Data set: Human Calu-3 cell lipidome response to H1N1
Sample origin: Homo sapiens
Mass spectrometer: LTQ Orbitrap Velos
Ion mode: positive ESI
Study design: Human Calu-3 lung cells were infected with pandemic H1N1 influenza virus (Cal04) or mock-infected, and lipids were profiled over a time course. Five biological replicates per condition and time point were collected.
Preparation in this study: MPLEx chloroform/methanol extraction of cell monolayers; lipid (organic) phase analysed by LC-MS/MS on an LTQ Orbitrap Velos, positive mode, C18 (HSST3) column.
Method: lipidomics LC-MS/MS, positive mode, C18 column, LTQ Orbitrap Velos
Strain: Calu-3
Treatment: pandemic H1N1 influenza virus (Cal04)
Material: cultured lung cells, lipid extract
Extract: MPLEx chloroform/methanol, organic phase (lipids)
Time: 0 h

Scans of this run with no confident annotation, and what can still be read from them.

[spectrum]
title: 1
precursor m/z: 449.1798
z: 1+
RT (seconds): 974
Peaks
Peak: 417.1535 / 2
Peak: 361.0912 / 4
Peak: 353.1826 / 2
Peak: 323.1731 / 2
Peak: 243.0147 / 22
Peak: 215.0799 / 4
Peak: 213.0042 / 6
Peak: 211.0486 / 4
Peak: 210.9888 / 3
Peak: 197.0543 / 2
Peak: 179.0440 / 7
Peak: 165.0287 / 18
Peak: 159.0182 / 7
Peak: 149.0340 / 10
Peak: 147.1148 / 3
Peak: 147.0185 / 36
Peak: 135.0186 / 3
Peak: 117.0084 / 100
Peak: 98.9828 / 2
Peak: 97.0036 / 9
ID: Formula candidates: C20H31N2NaO6P+, score 0.09.

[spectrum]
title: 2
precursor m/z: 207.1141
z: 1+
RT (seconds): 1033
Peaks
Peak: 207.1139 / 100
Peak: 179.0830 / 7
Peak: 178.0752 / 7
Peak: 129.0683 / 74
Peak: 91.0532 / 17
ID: Formula candidates: C14H16Na+, score 0.09. Mass differences fit C6H6 to 129.0683.

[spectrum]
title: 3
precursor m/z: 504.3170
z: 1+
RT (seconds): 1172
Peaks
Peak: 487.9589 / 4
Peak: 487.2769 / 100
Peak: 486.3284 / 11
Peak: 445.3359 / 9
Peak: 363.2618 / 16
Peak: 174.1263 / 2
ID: Formula candidates: C26H50NO4S2+, score 0.44; C25H46NO9+, score 0.18.

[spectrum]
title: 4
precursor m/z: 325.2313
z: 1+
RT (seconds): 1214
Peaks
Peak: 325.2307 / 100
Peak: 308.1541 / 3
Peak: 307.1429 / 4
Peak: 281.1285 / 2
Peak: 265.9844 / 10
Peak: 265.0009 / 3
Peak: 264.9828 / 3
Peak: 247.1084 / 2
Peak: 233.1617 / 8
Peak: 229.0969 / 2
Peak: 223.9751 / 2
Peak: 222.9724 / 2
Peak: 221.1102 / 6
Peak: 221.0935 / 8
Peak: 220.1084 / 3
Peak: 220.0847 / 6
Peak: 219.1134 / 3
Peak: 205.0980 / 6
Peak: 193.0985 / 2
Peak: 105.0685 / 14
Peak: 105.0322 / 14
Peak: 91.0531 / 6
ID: No confident match or formula.

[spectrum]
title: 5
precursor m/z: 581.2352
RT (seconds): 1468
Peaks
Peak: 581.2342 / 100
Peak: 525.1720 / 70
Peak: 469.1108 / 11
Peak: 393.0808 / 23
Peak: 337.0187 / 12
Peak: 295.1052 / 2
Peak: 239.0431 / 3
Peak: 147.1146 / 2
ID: Formula candidates: C27H37N2O12+, score 0.14. Mass differences fit C4H8 to 525.1720.

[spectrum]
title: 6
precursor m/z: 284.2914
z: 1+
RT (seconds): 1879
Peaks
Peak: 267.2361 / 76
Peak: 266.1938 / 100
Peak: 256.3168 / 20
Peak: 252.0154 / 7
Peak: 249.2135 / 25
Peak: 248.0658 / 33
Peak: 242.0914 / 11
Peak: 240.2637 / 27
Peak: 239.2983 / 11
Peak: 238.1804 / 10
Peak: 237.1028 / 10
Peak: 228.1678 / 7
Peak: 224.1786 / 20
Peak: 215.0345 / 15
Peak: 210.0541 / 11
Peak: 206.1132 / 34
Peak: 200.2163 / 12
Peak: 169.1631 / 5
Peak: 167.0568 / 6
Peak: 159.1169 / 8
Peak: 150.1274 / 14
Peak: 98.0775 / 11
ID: Unknown.

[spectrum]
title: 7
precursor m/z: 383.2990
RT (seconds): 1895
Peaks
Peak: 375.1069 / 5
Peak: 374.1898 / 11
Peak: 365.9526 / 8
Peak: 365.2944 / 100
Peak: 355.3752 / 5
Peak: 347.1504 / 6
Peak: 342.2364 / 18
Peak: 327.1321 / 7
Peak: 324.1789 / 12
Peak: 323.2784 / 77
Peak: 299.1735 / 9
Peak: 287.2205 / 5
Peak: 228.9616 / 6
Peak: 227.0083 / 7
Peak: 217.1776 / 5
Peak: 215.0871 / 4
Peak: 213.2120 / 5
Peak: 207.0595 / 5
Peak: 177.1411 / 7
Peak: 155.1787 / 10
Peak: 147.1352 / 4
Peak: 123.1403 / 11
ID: Mass differences fit C2H4O2 to 323.2784. Small ions: 155.1787 C11H23+.

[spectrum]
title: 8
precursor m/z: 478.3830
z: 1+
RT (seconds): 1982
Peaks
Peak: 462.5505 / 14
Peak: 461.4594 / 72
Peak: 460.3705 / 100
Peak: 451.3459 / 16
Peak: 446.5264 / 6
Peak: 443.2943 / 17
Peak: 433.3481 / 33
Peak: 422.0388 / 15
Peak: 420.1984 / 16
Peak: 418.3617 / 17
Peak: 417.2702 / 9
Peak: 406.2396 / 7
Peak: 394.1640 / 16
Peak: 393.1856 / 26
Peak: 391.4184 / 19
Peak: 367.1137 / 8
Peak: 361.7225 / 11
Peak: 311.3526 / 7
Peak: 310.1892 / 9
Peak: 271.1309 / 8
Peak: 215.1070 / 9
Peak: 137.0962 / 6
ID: Mass differences fit H2O to 460.3705, C2H4O2 to 418.3617. Small ions: 137.0962 C9H13O+.

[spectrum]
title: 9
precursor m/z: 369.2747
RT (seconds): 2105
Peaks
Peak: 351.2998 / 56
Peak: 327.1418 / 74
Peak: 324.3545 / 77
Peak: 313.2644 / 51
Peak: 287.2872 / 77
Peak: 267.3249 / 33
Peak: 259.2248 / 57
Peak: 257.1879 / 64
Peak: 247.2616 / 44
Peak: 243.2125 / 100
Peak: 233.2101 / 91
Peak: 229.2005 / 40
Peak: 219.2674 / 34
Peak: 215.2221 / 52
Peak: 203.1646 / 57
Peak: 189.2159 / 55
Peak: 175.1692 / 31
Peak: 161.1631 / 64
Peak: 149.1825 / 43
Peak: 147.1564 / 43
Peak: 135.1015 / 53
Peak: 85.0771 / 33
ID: Small ions: 135.1015 C6H15O3+.

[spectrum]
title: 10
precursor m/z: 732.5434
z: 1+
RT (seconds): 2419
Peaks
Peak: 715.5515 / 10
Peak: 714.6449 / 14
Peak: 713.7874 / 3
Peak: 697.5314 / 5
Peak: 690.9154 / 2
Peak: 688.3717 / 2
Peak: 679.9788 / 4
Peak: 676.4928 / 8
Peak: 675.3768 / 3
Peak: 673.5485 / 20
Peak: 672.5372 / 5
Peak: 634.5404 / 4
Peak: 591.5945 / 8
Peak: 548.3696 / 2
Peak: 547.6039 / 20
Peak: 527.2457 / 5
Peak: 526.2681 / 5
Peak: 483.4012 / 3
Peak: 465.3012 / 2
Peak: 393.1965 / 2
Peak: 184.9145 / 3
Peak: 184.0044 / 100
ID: Formula candidates: C40H80NO6P2+, score 0.12.

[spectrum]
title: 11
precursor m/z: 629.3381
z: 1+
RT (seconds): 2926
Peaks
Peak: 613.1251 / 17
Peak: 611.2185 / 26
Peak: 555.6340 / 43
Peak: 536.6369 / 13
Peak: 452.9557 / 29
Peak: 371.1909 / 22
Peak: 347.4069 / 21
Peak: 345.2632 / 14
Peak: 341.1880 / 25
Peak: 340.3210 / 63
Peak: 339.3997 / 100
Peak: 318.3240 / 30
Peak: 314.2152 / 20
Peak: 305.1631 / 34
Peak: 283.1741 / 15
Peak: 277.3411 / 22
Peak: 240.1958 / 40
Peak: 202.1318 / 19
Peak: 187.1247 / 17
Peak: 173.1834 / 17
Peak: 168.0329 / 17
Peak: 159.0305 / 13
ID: Not annotated.

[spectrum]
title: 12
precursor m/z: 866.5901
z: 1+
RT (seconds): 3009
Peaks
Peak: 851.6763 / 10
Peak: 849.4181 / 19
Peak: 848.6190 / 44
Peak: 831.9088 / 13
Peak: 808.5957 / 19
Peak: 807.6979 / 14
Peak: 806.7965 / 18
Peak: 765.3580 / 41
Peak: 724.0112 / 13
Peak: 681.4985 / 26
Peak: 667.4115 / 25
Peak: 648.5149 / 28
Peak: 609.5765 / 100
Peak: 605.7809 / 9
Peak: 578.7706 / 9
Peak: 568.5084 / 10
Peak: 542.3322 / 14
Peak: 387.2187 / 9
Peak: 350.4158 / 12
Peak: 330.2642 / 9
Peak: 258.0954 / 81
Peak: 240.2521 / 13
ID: Best ion formula, uncertain: C48H85NO10P+.

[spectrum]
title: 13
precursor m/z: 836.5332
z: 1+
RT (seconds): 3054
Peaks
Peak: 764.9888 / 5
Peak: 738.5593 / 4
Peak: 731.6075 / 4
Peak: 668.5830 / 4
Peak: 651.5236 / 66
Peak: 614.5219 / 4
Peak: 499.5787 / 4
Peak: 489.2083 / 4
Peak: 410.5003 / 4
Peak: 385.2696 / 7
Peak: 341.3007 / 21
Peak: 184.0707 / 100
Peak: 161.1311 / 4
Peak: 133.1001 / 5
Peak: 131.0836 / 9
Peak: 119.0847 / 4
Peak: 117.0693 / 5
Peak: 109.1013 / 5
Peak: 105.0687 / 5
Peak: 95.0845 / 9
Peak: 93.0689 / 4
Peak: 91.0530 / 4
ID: Small ions: 117.0693 C9H9+, 109.1013 C8H13+.

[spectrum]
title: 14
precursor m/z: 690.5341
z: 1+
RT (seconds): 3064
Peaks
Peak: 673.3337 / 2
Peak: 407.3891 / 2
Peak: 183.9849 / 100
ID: Likely inorganic or metal-containing ion. Estimated probability 0.65.

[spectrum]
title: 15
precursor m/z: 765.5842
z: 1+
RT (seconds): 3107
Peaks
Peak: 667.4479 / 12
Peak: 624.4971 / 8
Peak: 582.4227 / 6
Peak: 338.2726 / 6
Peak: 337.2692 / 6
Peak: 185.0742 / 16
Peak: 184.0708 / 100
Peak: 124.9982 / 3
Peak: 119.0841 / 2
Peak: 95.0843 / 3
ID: Best ion formula, uncertain: C41H83NO9P+. What was isolated is the M+1 isotope of that ion.

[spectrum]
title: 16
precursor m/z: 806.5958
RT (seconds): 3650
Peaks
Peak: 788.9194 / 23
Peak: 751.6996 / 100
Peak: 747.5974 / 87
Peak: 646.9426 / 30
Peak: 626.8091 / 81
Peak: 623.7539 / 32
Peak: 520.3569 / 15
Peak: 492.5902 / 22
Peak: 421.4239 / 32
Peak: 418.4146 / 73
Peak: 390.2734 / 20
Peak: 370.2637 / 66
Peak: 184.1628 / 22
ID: Best ion formula, uncertain: C47H83NO7P+. What was isolated is the M+2 isotope of that ion.

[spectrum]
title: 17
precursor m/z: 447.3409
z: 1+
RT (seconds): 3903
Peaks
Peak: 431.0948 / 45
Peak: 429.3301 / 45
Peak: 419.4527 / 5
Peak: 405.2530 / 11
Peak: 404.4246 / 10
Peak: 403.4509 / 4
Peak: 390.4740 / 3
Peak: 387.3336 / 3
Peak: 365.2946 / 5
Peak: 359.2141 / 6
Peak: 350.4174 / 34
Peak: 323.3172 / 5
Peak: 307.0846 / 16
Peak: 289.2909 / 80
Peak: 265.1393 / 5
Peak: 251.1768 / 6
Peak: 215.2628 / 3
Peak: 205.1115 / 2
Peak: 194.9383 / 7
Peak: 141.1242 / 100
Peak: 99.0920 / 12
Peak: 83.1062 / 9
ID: Mass differences fit H2O to 429.3301. Small ions: 99.0920 C5H11N2+.

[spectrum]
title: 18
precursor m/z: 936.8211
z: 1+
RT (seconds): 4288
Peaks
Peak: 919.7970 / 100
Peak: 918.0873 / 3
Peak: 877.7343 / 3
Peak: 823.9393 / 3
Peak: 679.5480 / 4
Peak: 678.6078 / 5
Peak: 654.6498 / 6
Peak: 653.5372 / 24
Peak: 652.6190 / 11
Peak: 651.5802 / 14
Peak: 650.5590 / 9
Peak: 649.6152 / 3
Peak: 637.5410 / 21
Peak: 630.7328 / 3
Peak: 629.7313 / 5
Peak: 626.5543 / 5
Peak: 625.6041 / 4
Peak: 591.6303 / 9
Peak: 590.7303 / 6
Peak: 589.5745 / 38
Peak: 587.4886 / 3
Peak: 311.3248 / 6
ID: Best ion formula, uncertain: C57H110NO8+.
Fragment ions: 637.5410 C39H73O6+; 650.5590 C36H76NO8+; 653.5372 C39H73O7+; 919.7970 C57H107O8+ (NH3 lost)

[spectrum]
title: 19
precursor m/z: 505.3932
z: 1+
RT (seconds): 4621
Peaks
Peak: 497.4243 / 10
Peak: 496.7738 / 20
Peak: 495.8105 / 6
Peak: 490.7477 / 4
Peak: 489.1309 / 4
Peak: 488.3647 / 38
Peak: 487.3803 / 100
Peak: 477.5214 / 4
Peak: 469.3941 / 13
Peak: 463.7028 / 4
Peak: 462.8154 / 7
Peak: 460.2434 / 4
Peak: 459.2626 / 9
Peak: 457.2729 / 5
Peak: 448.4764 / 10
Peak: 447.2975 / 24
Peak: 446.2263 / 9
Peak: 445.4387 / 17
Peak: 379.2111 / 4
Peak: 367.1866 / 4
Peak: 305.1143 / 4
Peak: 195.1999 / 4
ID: Formula candidates: C29H53N4OS+, score 0.16. Mass differences fit NH3 to 488.3647.

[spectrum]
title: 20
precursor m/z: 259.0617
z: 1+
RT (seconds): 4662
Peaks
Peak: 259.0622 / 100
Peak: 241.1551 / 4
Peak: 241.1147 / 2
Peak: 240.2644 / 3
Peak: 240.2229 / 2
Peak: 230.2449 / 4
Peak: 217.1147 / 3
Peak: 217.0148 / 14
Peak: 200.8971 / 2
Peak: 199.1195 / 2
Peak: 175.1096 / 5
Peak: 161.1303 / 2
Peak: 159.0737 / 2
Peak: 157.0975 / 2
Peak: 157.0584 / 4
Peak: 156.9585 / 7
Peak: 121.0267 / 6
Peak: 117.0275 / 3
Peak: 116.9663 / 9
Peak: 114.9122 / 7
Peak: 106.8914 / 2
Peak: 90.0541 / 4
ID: Mass differences fit C3H6 to 217.0148.

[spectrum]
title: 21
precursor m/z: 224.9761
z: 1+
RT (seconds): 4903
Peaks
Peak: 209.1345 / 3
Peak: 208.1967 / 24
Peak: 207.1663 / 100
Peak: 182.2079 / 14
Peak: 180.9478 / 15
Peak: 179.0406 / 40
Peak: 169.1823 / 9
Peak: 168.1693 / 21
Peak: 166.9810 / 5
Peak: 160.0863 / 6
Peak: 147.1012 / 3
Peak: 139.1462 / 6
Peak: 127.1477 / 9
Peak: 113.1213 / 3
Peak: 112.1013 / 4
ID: Unassigned.

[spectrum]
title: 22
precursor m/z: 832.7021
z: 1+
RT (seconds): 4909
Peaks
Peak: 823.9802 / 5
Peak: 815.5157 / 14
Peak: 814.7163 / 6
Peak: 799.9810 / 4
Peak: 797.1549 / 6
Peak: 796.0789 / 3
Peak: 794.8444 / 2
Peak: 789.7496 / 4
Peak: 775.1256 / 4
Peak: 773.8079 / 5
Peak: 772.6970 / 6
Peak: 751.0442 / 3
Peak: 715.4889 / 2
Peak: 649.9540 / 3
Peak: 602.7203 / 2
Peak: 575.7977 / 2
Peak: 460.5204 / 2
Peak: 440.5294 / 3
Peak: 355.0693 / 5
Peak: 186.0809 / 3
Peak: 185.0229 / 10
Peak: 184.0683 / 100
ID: Best ion formula, uncertain: C51H94NO7+. Much of the strong signal is not assigned to this ion.

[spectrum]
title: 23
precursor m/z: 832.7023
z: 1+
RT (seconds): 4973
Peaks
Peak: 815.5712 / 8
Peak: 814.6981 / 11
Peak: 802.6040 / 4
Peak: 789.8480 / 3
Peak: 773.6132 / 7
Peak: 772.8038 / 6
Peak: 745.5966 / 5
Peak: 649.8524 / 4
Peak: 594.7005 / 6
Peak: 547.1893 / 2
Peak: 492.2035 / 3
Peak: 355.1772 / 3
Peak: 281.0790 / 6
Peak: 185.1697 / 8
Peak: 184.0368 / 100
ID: Best ion formula, uncertain: C51H94NO7+. Estimated probability 0.53.
Fragment ions: 184.0368 C8H8O5+•; 745.5966 C46H81O7+ (C5H13N lost)
